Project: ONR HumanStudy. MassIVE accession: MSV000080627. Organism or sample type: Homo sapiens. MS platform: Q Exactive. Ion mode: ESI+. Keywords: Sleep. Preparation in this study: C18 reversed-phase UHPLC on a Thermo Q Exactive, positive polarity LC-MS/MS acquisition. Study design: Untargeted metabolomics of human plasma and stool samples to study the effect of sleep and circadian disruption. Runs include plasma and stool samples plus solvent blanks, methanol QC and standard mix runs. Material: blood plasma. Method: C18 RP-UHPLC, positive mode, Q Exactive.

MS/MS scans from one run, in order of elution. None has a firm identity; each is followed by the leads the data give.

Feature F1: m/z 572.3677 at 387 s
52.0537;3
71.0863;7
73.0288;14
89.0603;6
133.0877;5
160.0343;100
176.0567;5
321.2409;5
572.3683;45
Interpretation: By mass alone: 89.0603 C4H9O2+, 73.0288 C3H5O2+, 71.0863 C5H11+. Candidate ion formulas, none certain: C28H56NNaO7P+ (score 0.24, explains 94%). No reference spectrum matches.

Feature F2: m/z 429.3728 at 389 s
57.0703;15 [C4H9+]
71.0857;14 [C5H11+]
81.0698;5 [C6H9+]
85.1011;9 [C6H13+]
90.9765;28
95.0854;7 [C7H11+]
109.1010;5 [C8H13+]
149.0960;8 [C10H13O+]
151.0751;5 [C9H11O2+]
158.9638;21
163.1115;17 [C11H15O+]
164.0829;6
165.0909;100 [C10H13O2+]
166.0941;12
167.0701;20
175.1116;6 [C12H15O+]
177.0910;14 [C11H13O2+]
191.1067;10 [C12H15O2+]
205.1219;13 [C13H17O2+]
219.1378;6 [C14H19O2+]
226.9506;12
429.3726;24 [C29H49O2+ precursor]
Interpretation: Likely formula C29H48O2 ([M+H]+, ion C29H49O2+). Class: Prenol lipids.
Candidates, with the chance of each: Cc1c(C)c2c(c(C)c1O)CCC(C)(C=CCC(C)CCCC(C)CCCC(C)C)O2 as [M+H]+ (0.13) | Cc1c(C)c2c(c(C)c1O)CCC(C)(CCCC(C)CCCC(C)CCCC(C)(C)O)O2 as [M+H-H2O]+ (0.07) | 13-hydroxy-alpha-tocopherol, Cc1c(C)c2c(c(C)c1O)CCC(C)(CCCC(C)CCCC(C)CCCC(C)CO)O2 as [M+H-H2O]+ (0.04) | something else (0.76)

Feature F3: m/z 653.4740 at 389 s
57.0707;5 [C4H9+]
69.0705;4 [C5H9+]
81.0705;5 [C6H9+]
83.0861;2
95.0853;7 [C7H11+]
97.1018;2
255.2315;7 [C16H31O2+]
269.2466;22 [C17H33O2+]
283.2340;5
283.2622;100 [C18H35O2+]
284.2705;6
295.2655;2
297.2778;47 [C19H37O2+]
298.2848;2
311.2924;19 [C20H39O2+]
312.3005;2
317.2078;43 [C18H30NaO3+]
318.2112;8
653.4739;42 [C39H66NaO6+ precursor]
Interpretation: Tentative composition C39H66NaO6+.

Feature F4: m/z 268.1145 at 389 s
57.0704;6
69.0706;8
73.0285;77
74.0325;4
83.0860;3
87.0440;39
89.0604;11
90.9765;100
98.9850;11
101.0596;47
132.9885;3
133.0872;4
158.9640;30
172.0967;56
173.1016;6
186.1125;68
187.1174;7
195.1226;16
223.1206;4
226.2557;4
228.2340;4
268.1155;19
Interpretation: By mass alone: 89.0604 C4H9O2+, 87.0440 C4H7O2+, 73.0285 C3H5O2+, 69.0706 C5H9+, 57.0704 C4H9+. No confident formula. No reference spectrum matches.

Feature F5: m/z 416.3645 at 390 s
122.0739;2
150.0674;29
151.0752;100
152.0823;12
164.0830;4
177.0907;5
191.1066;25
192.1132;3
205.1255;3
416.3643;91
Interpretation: Candidate ion formulas, none certain: C24H51NO2P+ (score 0.10, explains 95%). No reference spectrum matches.

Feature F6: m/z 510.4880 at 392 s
70.9809;3
71.0864;5 [C5H11+]
73.0290;4
85.1020;4
89.0599;5
90.9769;5
97.1020;3
114.0714;3
133.0864;5
224.2396;6
236.2371;100 [C16H30N+]
237.2436;20
254.2498;7
264.2674;46 [C18H34N+]
265.2748;7
360.0832;3
391.3122;3
492.4865;5
Interpretation: A weak lead: Cer 32:1;O2, C32H63NO3, [M+H]+.

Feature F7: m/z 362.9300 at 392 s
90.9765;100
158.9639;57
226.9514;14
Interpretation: Probably not a sample metabolite as such: salt cluster ion, C2H9O10SNa6+.

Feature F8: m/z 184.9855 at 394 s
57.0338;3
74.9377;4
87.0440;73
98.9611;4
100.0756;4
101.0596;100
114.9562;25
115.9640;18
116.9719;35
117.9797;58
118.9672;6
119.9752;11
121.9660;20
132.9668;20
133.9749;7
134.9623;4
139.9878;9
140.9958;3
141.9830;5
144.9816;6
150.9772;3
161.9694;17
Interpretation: Likely inorganic or metal-containing ion.

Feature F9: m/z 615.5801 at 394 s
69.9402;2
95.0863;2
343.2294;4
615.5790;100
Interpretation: Composition C38H76N2NaO2+; not identified further. Another ion of the same compound would help confirm this.

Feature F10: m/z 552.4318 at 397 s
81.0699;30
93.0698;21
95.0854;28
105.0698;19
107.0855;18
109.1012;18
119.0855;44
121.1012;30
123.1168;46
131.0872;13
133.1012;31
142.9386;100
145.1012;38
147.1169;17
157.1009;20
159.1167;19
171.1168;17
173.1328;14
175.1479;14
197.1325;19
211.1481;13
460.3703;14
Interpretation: By mass alone: 173.1328 C13H17+, 171.1168 C13H15+, 159.1167 C12H15+, 157.1009 C12H13+, 147.1169 C11H15+, 145.1012 C11H13+, 133.1012 C10H13+, 123.1168 C9H15+, 121.1012 C9H13+, 119.0855 C9H11+, 109.1012 C8H13+, 107.0855 C8H11+, 105.0698 C8H9+, 95.0854 C7H11+, 93.0698 C7H9+, 81.0699 C6H9+. No confident formula. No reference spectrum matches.

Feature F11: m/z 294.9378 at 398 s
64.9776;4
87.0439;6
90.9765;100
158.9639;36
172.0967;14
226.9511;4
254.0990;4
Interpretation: Likely inorganic or metal-containing ion.

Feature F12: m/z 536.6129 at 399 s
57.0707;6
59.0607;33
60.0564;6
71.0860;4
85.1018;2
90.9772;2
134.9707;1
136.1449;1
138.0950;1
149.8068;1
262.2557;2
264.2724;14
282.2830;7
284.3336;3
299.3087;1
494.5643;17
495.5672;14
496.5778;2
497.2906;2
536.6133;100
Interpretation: Tentative composition C37H78N+.

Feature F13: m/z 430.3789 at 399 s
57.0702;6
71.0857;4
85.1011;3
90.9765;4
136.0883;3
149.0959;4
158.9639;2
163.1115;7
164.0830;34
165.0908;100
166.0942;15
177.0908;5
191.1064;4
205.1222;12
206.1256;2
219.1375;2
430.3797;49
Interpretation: By mass alone: 57.0702 C4H9+. No confident formula. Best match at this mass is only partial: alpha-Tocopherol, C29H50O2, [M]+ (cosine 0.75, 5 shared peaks).

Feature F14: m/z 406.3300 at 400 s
52.9041;4
57.0706;5 [C4H9+]
81.0123;4
135.0042;9
184.0755;19
360.3236;72 [C24H42NO+ loss of CH2O2]
361.3333;21 [C24H43NO+•]
382.8909;4
406.3286;100 [C25H44NO3+ precursor]
Interpretation: Tentative composition C25H44NO3+. This scan alone may not settle the call.
Candidates for C25H43NO3 [M+H]+, with the chance of each: 2-amino-3-(4-hexadecoxyphenyl)propanoic acid, CCCCCCCCCCCCCCCCOc1ccc(CC(N)C(=O)O)cc1 (0.21) | 2-(hexadecylamino)-3-(4-hydroxyphenyl)propanoic acid, CCCCCCCCCCCCCCCCNC(Cc1ccc(O)cc1)C(=O)O (0.05) | 2-(1-methyl-4-octadecanoylpyrrol-2-yl)acetic acid, CCCCCCCCCCCCCCCCCC(=O)c1cc(CC(=O)O)n(C)c1 (0.03) | something else (0.71)

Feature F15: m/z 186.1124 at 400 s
57.0338;4 [C3H5O+]
60.0447;3
87.0440;70 [C4H7O2+ loss of C5H9NO]
88.0215;6
88.0473;4
100.0754;3
101.0596;100 [C5H9O2+ loss of C4H7NO]
102.0630;6
116.9517;12
116.9719;4
117.9596;10
117.9798;6
118.9674;18
119.9751;30
121.9661;23
123.9644;7
134.9623;9
135.9706;4
141.9833;4
144.9821;5
163.9644;9
186.1125;38 [C9H16NO3+ precursor]
Interpretation: Tentative composition C9H16NO3+.

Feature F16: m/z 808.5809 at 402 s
57.0703;6 [C4H9+]
67.0545;5 [C5H7+]
69.0706;3
71.0732;4
71.0857;4 [C5H11+]
81.0699;8 [C6H9+]
83.0856;3
85.1017;2
86.0964;45 [C5H12N+]
87.1006;2
95.0854;8 [C7H11+]
109.1014;3
123.1181;3
146.9818;100 [C2H5NaO4P+]
184.0733;15
198.0891;3
603.5331;5
625.5152;17
626.5187;8
749.5096;6 [C41H75NaO8P+ loss of C3H9N]
750.5039;4
808.5849;4 [C44H84NNaO8P+ precursor]
Interpretation: Likely formula C44H84NO8P ([M+Na]+, ion C44H84NNaO8P+).

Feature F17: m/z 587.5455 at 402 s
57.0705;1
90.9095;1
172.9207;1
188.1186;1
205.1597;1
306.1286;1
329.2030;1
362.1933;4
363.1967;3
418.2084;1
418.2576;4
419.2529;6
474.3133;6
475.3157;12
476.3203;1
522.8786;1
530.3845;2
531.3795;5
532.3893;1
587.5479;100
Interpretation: Composition C36H72N2NaO2+; not identified further. Another ion of the same compound would help confirm this.

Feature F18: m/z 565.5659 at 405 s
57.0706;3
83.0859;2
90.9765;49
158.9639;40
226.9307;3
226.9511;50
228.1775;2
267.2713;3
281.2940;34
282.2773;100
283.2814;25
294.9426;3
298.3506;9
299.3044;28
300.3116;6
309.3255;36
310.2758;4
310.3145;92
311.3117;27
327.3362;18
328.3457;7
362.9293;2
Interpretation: Tentative composition C36H73N2O2+. The call may need more than this one scan. Some main peaks are unassigned, so the spectrum may be mixed.

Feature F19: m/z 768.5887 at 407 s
55.0550;10 [C4H7+]
57.0341;5 [C3H5O+]
57.0703;34 [C4H9+]
69.0702;25 [C5H9+]
71.0857;27 [C5H11+]
81.0704;3
83.0855;26 [C6H11+]
85.1012;19 [C6H13+]
86.0963;70 [C5H12N+]
97.1010;21 [C7H13+]
109.1019;3
111.1177;9 [C8H15+]
123.1179;3
146.9817;86 [C2H5NaO4P+]
184.0734;100
311.7870;3
347.0562;3
563.5450;5
585.5271;5 [C39H69O3+]
709.5133;19 [C39H75NaO7P+ loss of C3H9N]
710.5261;5
768.5889;7 [C42H84NNaO7P+ precursor]
Interpretation: Tentative composition C42H84NNaO7P+. Class: Glycerophospholipids.

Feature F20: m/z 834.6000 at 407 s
57.0703;5 [C4H9+]
67.0546;5 [C5H7+]
69.0706;4 [C5H9+]
71.0731;5
71.0857;5 [C5H11+]
79.0550;3
81.0699;7 [C6H9+]
85.1019;3
86.0964;60 [C5H12N+]
87.1005;3
93.0697;4 [C7H9+]
95.0854;7 [C7H11+]
107.0866;3
109.1023;3
121.1024;3
146.9817;100 [C2H5NaO4P+]
147.9869;3
184.0731;13
650.5978;3
651.5349;9
652.6145;4
776.5947;3
Interpretation: Likely formula C46H86NO8P ([M+Na]+, ion C46H86NNaO8P+).

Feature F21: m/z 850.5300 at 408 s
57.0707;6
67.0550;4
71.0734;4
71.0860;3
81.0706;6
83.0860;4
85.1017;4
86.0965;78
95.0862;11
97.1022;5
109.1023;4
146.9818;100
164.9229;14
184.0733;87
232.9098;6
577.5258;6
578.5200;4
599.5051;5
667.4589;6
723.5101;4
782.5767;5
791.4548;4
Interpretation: By mass alone: 95.0862 C7H11+, 86.0965 C5H12N+, 81.0706 C6H9+, 57.0707 C4H9+. No confident formula. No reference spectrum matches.

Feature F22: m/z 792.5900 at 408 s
55.0548;5 [C4H7+]
57.0341;4 [C3H5O+]
57.0703;19 [C4H9+]
67.0549;4
69.0343;5 [C4H5O+]
69.0706;14 [C5H9+]
71.0858;17 [C5H11+]
81.0706;11 [C6H9+]
83.0863;10 [C6H11+]
85.1019;10 [C6H13+]
86.0964;66 [C5H12N+]
95.0862;6 [C7H11+]
97.1019;13 [C7H13+]
107.0862;3
109.1021;4
121.1022;6
146.9818;100
184.0734;56 [C5H15NO4P+]
185.0782;5
307.3030;3
589.5613;3
733.5247;4
Interpretation: Composition C46H83NO7P+; not identified further.
